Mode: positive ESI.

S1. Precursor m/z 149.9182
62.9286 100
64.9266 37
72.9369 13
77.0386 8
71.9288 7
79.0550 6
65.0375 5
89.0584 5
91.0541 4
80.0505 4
Likely inorganic or metal-containing ion. (p = 0.80). It comes off at 9.1 min.

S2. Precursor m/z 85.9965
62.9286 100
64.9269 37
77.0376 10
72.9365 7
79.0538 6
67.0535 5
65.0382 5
Likely inorganic or metal-containing ion. (p = 0.80). It comes off at 9.5 min.

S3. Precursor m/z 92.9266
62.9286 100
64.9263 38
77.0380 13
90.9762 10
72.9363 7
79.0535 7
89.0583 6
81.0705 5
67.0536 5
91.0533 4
Likely inorganic or metal-containing ion. (p = 0.80). It comes off at 9.5 min.

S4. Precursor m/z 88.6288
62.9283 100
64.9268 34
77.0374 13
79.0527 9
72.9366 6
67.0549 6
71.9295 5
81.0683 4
Likely inorganic or metal-containing ion. (p = 0.65). It comes off at 9.6 min.

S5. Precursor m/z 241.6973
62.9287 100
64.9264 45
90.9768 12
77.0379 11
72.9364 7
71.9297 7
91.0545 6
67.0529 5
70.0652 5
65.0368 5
Likely inorganic or metal-containing ion. (p = 0.65). It comes off at 9.6 min.

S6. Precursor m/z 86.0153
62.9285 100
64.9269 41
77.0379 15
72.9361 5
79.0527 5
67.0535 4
Likely inorganic or metal-containing ion. (p = 0.65). It comes off at 9.7 min.

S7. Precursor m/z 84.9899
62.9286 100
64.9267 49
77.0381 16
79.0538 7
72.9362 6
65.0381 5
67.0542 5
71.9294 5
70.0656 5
Likely inorganic or metal-containing ion. (p = 0.80). It comes off at 9.9 min.

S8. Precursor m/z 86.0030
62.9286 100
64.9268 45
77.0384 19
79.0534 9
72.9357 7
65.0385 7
Likely inorganic or metal-containing ion. (p = 0.65). It comes off at 10.0 min.

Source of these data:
MS platform: 6540 Q-TOF LC/MS
Preparation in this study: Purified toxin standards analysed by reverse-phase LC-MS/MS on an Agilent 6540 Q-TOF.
This injection: run type: standard; material: azaspiracid AZA-5
Title: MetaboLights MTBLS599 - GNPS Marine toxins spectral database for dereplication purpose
Tags: GNPS Metabolomics MetaboLights
